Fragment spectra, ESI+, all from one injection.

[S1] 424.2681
130.0653 / 8.07 = C9H8N+
144.0809 / 3.92
189.0741 / 23.80 = C6H14NaO5+
201.0742 / 3.19
203.1434 / 4.07 = C14H19O+
206.1007 / 18.79
219.1746 / 100.00 = C15H23O+
407.2450 / 6.20
What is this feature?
Ion formula probably C21H39NNaO6+. Another ion of the same compound would help confirm this. Eluted at 498 s.

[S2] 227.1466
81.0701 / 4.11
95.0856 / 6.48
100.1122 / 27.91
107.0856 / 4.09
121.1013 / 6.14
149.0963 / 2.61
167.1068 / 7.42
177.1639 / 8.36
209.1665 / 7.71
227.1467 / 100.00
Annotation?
The ion is C13H23OS+. This scan alone may not settle the call. Eluted at 499 s.

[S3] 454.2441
119.0857 / 47.27 = C9H11+
327.1603 / 48.19 = C20H23O4+
341.1766 / 58.94 = C21H25O4+
359.1872 / 71.19 = C21H27O5+ loss of C2H9NO3
373.2025 / 51.37 = C22H29O5+ loss of CH7NO3
387.1808 / 76.17 = C22H27O6+ loss of CH9NO2
401.1924 / 49.80
405.1541 / 52.98
405.1979 / 68.46
419.2097 / 100.00
Which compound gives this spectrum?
C23H36NO8+; most likely C23H32O8 as [M+NH4]+. No structure assigned. Class: Prenol lipids. Eluted at 504 s.

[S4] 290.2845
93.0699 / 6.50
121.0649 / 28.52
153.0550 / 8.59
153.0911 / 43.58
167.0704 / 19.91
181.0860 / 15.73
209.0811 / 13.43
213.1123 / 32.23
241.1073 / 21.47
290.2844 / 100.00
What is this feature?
Low-mass fragments fit 93.0699 C7H9+. Eluted at 514 s.

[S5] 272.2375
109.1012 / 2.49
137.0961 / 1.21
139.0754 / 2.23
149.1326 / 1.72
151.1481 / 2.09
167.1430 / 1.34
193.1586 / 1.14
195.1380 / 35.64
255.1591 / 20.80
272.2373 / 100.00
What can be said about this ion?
Low-mass fragments fit 151.1481 C11H19+, 109.1012 C8H13+. Eluted at 516 s.

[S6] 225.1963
83.0857 / 4.98 = C6H11+ (*C1CCCCC1)
97.0649 / 3.16 = C6H9O+
100.1121 / 36.57 = C6H14N+ (*NC1CCCCC1)
143.1180 / 7.66 = C7H15N2O+ (*NC(=O)NC1CCCCC1)
147.1170 / 2.73 = C11H15+ loss of C2H10N2O
149.0599 / 3.10
165.0912 / 4.90
165.1277 / 2.56 = C11H17O+ loss of C2H8N2
193.1224 / 3.07
225.1963 / 100.00 = precursor
Best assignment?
[M+H]+ of C13H24N2O, probably Dicyclohexylurea, O=C(NC1CCCCC1)NC1CCCCC1. Class: Organic carbonic acids and derivatives. Eluted at 517 s.
Possible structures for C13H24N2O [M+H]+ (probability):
- Dicyclohexylurea, O=C(NC1CCCCC1)NC1CCCCC1 71%
- something else 29%

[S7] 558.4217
81.0702 / 3.15
97.0650 / 3.64
99.0441 / 4.38 = C5H7O2+
99.0805 / 6.32 = C6H11O+
115.0755 / 17.26 = C6H11O2+
117.0911 / 100.00 = C6H13O2+
175.1331 / 42.53 = C9H19O3+
233.1751 / 17.87 = C12H25O4+
291.2175 / 4.39 = C15H31O5+
541.3968 / 3.90
Identity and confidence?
Tentatively PPG (9), CC(O)COC(C)COC(C)COC(C)COC(C)COC(C)COC(C)COC(C)COC(C)CO (C27H56O10, [M+NH4]+). Class: Organooxygen compounds. Eluted at 519 s.
Possible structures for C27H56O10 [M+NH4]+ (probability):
- PPG (9), CC(O)COC(C)COC(C)COC(C)COC(C)COC(C)COC(C)COC(C)COC(C)CO 65%
- something else 35%

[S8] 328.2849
109.1013 / 7.62 = C8H13+
137.0963 / 3.01
142.1592 / 32.25 = C9H20N+
154.1228 / 30.47 = C9H16NO+
186.1490 / 100.00 = C10H20NO2+
310.2532 / 6.06
Which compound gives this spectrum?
Ion formula probably C19H38NO3+. Eluted at 524 s.

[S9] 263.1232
81.0701 / 61.72 = C6H9+
95.0856 / 80.91 = C7H11+
107.0856 / 37.06 = C8H11+
109.1013 / 30.62 = C8H13+
117.0370 / 34.89 = C5H9OS+
121.1013 / 50.98 = C9H13+
137.1326 / 28.88 = C10H17+
177.1639 / 72.61 = C13H21+ loss of H3ClOS
227.1466 / 64.26 = C13H23OS+ loss of HCl
263.1230 / 100.00 = precursor
Best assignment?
Ion formula probably C13H24ClOS+. Eluted at 533 s.

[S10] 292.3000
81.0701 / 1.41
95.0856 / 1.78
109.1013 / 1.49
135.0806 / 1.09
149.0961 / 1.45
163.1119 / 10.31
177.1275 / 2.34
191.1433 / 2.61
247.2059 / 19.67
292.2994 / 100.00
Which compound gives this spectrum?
Low-mass fragments fit 109.1013 C8H13+, 95.0856 C7H11+, 81.0701 C6H9+. Eluted at 538 s.

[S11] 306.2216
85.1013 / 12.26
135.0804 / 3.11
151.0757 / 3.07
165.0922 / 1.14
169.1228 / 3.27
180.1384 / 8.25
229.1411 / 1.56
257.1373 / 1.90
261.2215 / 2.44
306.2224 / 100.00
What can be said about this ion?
Low-mass fragments fit 85.1013 C6H13+. Eluted at 549 s.

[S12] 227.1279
93.0700 / 30.79 = C7H9+
100.1121 / 100.00
107.0856 / 49.83 = C8H11+
121.0649 / 48.56 = C8H9O+
135.0805 / 29.59 = C9H11O+ loss of C3H8O3
149.0599 / 48.68 = C9H9O2+ loss of C3H10O2
163.0755 / 17.53 = C10H11O2+ loss of C2H8O2
167.1068 / 17.37 = C10H15O2+ loss of C2H4O2
195.1017 / 21.03 = C11H15O3+ loss of CH4O
209.1652 / 28.54
Best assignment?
C12H19O4+; most likely C12H18O4 as [M+H]+. No structure assigned. This scan alone may not settle the call. Eluted at 549 s.

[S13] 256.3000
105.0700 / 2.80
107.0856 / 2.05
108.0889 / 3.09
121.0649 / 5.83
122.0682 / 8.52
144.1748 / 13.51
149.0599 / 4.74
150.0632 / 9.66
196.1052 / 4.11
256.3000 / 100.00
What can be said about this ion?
Ion formula probably C17H38N+. Eluted at 552 s.

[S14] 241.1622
93.0699 / 34.59 = C7H9+
95.0855 / 7.56 = C7H11+
109.1012 / 6.24 = C8H13+
121.0648 / 14.59 = C8H9O+
135.1168 / 4.82 = C10H15+
149.0598 / 14.81
153.0910 / 8.73
181.0859 / 7.45
191.1794 / 7.38 = C14H23+ loss of H2OS
241.1620 / 100.00 = precursor
Best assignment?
C14H25OS+; most likely C14H24OS as [M+H]+. No structure assigned. This scan alone may not settle the call. Eluted at 553 s.

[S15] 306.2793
85.1013 / 20.90 = C6H13+
109.1012 / 1.96 = C8H13+
129.0910 / 4.75
135.0805 / 6.04 = C9H11O+
169.1225 / 4.10
180.1384 / 15.30 = C11H18NO+
197.1182 / 2.93
257.1395 / 2.20
261.2215 / 5.84 = C18H29O+ loss of C2H7N
306.2796 / 100.00 = precursor
Best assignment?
C20H36NO+; most likely C20H35NO as [M+H]+. No structure assigned. Class: Benzene and substituted derivatives. Eluted at 554 s.

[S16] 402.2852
172.1333 / 9.43 = C9H18NO2+
230.1389 / 10.63 = C11H20NO4+
286.2015 / 100.00 = C15H28NO4+
402.2850 / 31.05 = precursor
Which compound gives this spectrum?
Ion formula probably C21H40NO6+. Eluted at 558 s.

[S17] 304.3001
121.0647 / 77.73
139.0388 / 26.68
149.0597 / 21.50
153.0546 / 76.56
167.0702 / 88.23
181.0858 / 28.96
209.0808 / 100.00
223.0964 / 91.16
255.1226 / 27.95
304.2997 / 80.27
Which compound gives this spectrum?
Unassigned. Eluted at 561 s.

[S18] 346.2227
114.0916 / 4.73 = C6H12NO+
114.1278 / 77.00 = C7H16N+
121.0649 / 8.65 = C8H9O+
135.0805 / 3.99
163.1119 / 3.51
177.1275 / 19.60 = C12H17O+
233.1903 / 100.00 = C16H25O+
241.1435 / 3.45
269.1382 / 3.76
Best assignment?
Ion formula probably C17H32NO6+. This scan alone may not settle the call. Eluted at 570 s.

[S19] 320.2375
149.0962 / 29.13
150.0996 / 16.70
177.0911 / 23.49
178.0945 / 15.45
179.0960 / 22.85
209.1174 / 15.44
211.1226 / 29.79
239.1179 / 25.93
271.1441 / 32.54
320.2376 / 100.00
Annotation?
Unassigned. Eluted at 572 s.

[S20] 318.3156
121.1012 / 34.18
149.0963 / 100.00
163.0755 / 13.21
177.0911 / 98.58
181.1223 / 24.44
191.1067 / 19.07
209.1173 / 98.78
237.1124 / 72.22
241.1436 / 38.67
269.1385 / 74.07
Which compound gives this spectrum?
Low-mass fragments fit 121.1012 C9H13+. Eluted at 574 s.

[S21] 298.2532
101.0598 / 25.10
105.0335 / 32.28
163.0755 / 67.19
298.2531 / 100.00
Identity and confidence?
Ion formula probably C21H32N+. Possibly formed in the source. Much of the strong signal is not assigned to this ion. Eluted at 575 s.

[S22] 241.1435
93.0700 / 53.13 = C7H9+
95.0856 / 19.32 = C7H11+
105.0700 / 18.93 = C8H9+
107.0856 / 34.90 = C8H11+
121.0649 / 88.87 = C8H9O+
121.1012 / 17.31 = C9H13+
139.0755 / 24.24 = C8H11O2+
149.0599 / 100.00
167.1069 / 32.58 = C10H15O2+ loss of C3H6O2
195.1018 / 27.71 = C11H15O3+ loss of C2H6O
Which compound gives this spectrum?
Ion formula probably C13H21O4+. Eluted at 583 s.

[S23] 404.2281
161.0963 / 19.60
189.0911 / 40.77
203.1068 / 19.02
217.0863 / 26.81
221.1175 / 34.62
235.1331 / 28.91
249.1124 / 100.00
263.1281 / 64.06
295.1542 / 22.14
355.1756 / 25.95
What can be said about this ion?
C19H34NO8+; most likely C19H30O8 as [M+NH4]+. No structure assigned. Eluted at 589 s.

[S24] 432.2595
95.0857 / 20.97 = C7H11+
133.1015 / 20.51 = C10H13+
161.0962 / 24.49 = C11H13O+
189.0913 / 32.55 = C12H13O2+
217.0862 / 25.02 = C13H13O3+
221.1172 / 47.88 = C13H17O3+
249.1123 / 100.00
263.1277 / 20.56
281.1383 / 23.47
355.1765 / 26.48 = C18H27O7+ loss of C3H11NO
Identity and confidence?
C21H38NO8+; most likely C21H34O8 as [M+NH4]+. No structure assigned. This scan alone may not settle the call. Eluted at 591 s.

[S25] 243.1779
77.0058 / 5.69 = C2H5OS+
81.0701 / 9.71 = C6H9+
83.0857 / 5.10 = C6H11+
95.0856 / 12.26 = C7H11+
97.1013 / 6.82 = C7H13+
109.1012 / 11.15 = C8H13+
111.1169 / 4.87 = C8H15+
123.1168 / 8.95 = C9H15+
137.1325 / 5.30 = C10H17+
243.1778 / 100.00 = precursor
Which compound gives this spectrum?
C14H27OS+; most likely C14H26OS as [M+H]+. No structure assigned. Eluted at 596 s.

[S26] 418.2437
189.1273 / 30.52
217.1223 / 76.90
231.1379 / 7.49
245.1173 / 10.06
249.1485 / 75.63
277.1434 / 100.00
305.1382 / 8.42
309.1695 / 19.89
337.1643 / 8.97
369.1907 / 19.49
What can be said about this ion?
C20H36NO8+; most likely C20H32O8 as [M+NH4]+. No structure assigned. Much of the strong signal is not assigned to this ion. Eluted at 597 s.

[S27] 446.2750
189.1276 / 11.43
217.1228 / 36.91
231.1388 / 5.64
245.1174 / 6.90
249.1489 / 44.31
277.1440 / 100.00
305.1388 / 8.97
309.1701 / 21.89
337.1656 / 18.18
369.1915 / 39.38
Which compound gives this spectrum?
The ion is C22H40NO8+. This scan alone may not settle the call. Much of the strong signal is not assigned to this ion. Eluted at 598 s.

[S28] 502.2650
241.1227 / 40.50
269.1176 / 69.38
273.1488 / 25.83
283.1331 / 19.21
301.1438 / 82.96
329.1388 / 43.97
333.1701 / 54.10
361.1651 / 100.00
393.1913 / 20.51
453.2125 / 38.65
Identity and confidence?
C24H40NO10+; most likely C24H36O10 as [M+NH4]+. No structure assigned. Much of the strong signal is not assigned to this ion. Eluted at 605 s.

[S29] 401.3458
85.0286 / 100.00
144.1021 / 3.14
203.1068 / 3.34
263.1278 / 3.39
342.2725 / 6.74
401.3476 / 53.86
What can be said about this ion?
The ion is C23H46NO4+. Class: Fatty Acyls. The selected precursor is its M+1 isotope peak. Eluted at 607 s.

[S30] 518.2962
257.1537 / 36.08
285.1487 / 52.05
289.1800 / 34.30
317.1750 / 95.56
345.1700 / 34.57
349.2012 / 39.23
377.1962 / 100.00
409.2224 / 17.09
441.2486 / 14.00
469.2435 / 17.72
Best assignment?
The ion is C25H44NO10+. This scan alone may not settle the call. Much of the strong signal is not assigned to this ion. Eluted at 616 s.

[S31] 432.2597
189.1275 / 37.10 = C13H17O+
217.1226 / 100.00 = C14H17O2+
231.1382 / 34.33 = C15H19O2+
249.1487 / 41.36
263.1644 / 51.42
277.1437 / 51.35
291.1593 / 84.26
295.1906 / 30.25 = C17H27O4+
323.1857 / 38.48 = C18H27O5+
355.2119 / 37.68 = C19H31O6+ loss of C2H7NO2
Annotation?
Ion formula probably C21H38NO8+. Eluted at 617 s.

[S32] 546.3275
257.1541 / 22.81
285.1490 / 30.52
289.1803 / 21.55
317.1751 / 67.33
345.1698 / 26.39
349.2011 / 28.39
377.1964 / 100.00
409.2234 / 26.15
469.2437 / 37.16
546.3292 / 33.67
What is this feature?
Ion formula probably C27H48NO10+. Much of the strong signal is not assigned to this ion. Eluted at 617 s.

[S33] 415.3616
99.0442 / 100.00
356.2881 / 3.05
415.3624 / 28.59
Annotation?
Probably CAR 17:0, C24H48NO4, as [M]+. The selected precursor is its M+1 isotope peak. Eluted at 620 s.

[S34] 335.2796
95.0857 / 61.30 = C7H11+
107.0857 / 70.01 = C8H11+
109.1014 / 52.71 = C8H13+
119.0858 / 48.77 = C9H11+
121.1014 / 55.77 = C9H13+
123.0805 / 100.00 = C8H11O+
285.1858 / 75.92
294.1972 / 57.14
303.1953 / 60.70
317.2147 / 72.09
What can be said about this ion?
C18H39O5+; most likely C18H38O5 as [M+H]+. No structure assigned. Class: Organooxygen compounds. This scan alone may not settle the call. Eluted at 624 s.
Possible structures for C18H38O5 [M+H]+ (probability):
- 2-[2-[2-(2-decoxyethoxy)ethoxy]ethoxy]ethanol, CCCCCCCCCCOCCOCCOCCOCCO 30%
- 2-[2-[2-[2-(3-methylnonoxy)ethoxy]ethoxy]ethoxy]ethanol, CCCCCCC(C)CCOCCOCCOCCOCCO 7%
- 2-[2-[2-[2-(8-methylnonoxy)ethoxy]ethoxy]ethoxy]ethanol, CC(C)CCCCCCCOCCOCCOCCOCCO 5%
- 2-[2-[2-[2-(7-methylnonoxy)ethoxy]ethoxy]ethoxy]ethanol, CCC(C)CCCCCCOCCOCCOCCOCCO 3%
- something else 55%

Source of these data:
Source given for the study: environmental samples
MS platform: Q Exactive
Study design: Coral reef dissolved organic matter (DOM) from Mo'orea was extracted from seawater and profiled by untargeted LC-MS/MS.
Material: seawater DOM (PPL extract)
Method: Q Exactive LC-MS/MS, PPL extract
Setting: coral reef, Mo'orea
Data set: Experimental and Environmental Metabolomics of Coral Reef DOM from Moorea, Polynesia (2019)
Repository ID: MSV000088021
